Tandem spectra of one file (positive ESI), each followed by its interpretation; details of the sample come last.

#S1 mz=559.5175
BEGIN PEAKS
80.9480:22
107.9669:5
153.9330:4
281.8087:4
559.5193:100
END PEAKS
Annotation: Likely inorganic or metal-containing ion. Elutes at 375 s.

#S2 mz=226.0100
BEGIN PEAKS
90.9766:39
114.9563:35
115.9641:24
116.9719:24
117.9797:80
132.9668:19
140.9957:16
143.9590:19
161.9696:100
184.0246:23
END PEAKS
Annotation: Likely inorganic or metal-containing ion. Elutes at 378 s.

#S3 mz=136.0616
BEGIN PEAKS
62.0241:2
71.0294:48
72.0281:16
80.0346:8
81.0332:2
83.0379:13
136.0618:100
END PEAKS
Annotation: Ion formula probably C5H6N5+. This scan alone may not settle the call. Elutes at 376 s.

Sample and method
Source given for the study: environmental samples
Mass spectrometer: Q Exactive
Preparation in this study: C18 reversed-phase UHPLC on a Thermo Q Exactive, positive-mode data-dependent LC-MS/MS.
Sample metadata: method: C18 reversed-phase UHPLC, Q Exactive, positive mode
Project: EMP 500 Metabolomics
Tags: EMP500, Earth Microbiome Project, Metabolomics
